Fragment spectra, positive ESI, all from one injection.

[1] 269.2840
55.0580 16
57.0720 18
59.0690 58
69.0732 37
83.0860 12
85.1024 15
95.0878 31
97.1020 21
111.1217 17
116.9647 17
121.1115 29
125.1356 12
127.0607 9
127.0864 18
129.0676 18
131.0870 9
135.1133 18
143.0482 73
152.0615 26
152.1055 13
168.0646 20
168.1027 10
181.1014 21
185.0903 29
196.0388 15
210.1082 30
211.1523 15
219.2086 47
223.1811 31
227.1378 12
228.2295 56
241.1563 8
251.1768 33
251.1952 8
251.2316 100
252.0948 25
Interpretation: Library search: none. Formula: undetermined. Small ions: 97.1020 C7H13+, 83.0860 C6H11+. Elutes at 107 s.

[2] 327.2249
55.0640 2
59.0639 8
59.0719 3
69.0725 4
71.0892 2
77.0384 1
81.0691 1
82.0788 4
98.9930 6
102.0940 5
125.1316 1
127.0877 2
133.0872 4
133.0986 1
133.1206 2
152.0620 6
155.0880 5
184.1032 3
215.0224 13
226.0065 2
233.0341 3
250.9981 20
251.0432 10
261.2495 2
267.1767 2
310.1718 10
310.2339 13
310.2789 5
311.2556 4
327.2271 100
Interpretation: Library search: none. Formula: undetermined. Small ions: 127.0877 C6H11N2O+, 125.1316 C9H17+. Elutes at 108 s.

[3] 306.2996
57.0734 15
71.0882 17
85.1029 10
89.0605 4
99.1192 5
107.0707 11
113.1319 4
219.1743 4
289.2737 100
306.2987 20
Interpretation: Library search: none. Formula: undetermined. Neutral losses: NH3 to 289.2737. Small ions: 107.0707 C4H11O3+. Elutes at 110 s.

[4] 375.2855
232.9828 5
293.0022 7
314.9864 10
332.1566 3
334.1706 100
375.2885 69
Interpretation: The ion is C22H40NaO3+. This ion alone may not settle the call. Some main peaks are unassigned, so the spectrum may be mixed. Elutes at 111 s.

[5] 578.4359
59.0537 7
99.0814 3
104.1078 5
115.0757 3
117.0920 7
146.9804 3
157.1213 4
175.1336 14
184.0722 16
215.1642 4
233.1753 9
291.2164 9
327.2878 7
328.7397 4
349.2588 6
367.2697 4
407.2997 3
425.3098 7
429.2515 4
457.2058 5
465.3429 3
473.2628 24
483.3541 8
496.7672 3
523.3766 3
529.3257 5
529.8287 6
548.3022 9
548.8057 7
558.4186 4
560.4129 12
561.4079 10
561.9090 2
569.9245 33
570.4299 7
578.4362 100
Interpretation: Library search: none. Formula: undetermined. Small ions: 117.0920 C6H13O2+, 104.1078 C5H14NO+, 99.0814 C6H11O+. Elutes at 111 s.

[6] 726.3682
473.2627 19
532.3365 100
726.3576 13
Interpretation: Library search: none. Tentative formulas, best first: C36H56NO14+ (66% of fragment height). Elutes at 114 s.

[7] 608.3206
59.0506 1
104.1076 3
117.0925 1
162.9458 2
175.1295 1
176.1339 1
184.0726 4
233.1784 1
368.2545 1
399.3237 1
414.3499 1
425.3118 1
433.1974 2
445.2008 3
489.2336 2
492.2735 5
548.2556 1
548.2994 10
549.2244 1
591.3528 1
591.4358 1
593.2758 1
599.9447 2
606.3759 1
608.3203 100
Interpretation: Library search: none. Formula: undetermined. Neutral losses: C2H4O2 to 548.2994. Small ions: 104.1076 C5H14NO+. Elutes at 122 s.

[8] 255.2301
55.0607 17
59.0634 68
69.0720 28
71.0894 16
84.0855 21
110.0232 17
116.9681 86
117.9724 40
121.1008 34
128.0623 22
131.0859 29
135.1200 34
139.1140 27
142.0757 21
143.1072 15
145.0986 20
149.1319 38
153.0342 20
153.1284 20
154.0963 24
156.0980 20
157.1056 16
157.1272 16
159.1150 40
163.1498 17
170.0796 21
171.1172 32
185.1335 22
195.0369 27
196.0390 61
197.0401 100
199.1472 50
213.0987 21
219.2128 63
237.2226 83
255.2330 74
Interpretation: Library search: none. Formula: undetermined. Elutes at 128 s.

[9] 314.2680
149.0244 3
150.0267 5
268.2632 100 C17H34NO+ (CH2O2 lost)
279.2331 4 C18H31O2+ (H2O + NH3 lost)
282.2800 13
296.1980 8
297.2398 4
297.2758 11
314.2680 59 precursor
Interpretation: Ion C18H36NO3+, likely [M+H]+ of C18H35NO3; structure open. Confidence 0.82. Elutes at 128 s.

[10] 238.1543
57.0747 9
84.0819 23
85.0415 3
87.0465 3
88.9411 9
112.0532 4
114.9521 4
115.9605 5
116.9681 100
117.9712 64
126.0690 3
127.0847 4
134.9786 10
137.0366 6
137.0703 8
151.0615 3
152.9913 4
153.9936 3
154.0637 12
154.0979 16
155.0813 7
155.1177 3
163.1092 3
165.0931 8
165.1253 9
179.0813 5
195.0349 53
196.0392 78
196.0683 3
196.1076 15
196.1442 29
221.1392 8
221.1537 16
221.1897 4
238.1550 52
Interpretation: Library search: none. Formula: undetermined. Neutral losses: C2H2O to 196.1442, C3H6 to 196.1076. Small ions: 84.0819 C5H10N+. Elutes at 130 s.

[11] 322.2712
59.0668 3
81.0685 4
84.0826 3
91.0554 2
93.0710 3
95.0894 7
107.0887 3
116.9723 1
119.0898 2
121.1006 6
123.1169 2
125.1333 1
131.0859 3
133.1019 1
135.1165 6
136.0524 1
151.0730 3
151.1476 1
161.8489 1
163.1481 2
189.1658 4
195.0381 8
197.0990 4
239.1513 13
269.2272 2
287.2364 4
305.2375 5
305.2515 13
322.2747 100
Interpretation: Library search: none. Formula: undetermined. Neutral losses: H2O + NH3 to 287.2364. Small ions: 125.1333 C9H17+, 93.0710 C7H9+, 91.0554 C7H7+. Elutes at 135 s.

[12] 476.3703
83.0909 5
97.1033 3
116.9677 4
135.1145 5
195.0322 5
295.1967 3
296.2035 4
301.2892 4
319.2983 12 C22H39O+
326.3069 7 C20H40NO2+
336.3265 16 C22H42NO+
337.3107 5 C22H41O2+
339.2877 6 C21H39O3+
354.3383 13 C22H44NO2+
381.2986 23 C23H41O4+ (C6H9N lost)
393.2299 4
435.1526 5
441.3218 8
458.3638 100 C29H48NO3+ (H2O lost)
459.2846 8
476.3724 42 precursor
Interpretation: Ion formula probably C29H50NO4+. Confidence 0.52. Elutes at 136 s.

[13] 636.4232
57.0379 1
59.0532 4
115.0765 1
117.0914 3 C6H13O2+
157.1229 2 C9H17O2+
175.1331 6 C9H19O3+
184.0727 25 C5H15NO4P+
195.0372 1
233.1735 6
262.1956 1
270.7121 2
291.2183 3 C15H31O5+
299.7329 1
309.2278 1 C15H33O6+
320.2376 1
328.7541 1
349.2586 2 C18H37O6+
367.2679 1
407.2968 2
415.8099 1
425.3115 2
465.3389 3
483.3506 1
523.3992 1 C31H55O6+
541.3911 1
556.4095 1
556.4358 1
558.4228 1
614.4453 2
618.4785 1
619.1695 2
619.4487 1
627.9646 18
628.4724 3
634.4581 2
636.4240 100 precursor
Interpretation: Ion formula probably C32H63NO9P+. Likely class: Glycerophospholipids. Confidence 0.52. Elutes at 137 s.

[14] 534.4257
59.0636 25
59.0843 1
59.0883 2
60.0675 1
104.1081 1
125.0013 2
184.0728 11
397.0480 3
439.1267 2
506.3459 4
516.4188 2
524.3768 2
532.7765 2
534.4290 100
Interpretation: Ion formula probably C29H61NO5P+. Elutes at 139 s.

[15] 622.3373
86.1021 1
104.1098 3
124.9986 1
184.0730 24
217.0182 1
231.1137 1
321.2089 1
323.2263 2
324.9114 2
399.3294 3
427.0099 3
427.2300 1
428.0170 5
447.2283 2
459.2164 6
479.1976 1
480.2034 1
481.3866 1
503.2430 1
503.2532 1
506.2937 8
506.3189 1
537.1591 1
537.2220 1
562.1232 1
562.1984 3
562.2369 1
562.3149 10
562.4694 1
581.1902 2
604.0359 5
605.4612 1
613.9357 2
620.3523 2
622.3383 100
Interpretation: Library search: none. Tentative formulas, best first: C36H48NO8+ (46% of fragment height). Elutes at 141 s.

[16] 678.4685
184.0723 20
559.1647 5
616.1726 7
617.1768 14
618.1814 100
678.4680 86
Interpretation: Ion formula probably C35H69NO9P+. Elutes at 142 s.

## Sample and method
Sample origin: Homo sapiens
Study design: Lipidomics of subcutaneous white adipose tissue biopsies from patients carrying different hormone-sensitive lipase (HSL) variants. The design compares wild type, heterozygous and knockout HSL carriers.
Method: QTOF positive mode
Material: white subcutaneous adipose tissue
Title: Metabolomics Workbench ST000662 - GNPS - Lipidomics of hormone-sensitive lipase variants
Keywords: Metabolomics Workbench, ST000662, MS analysis
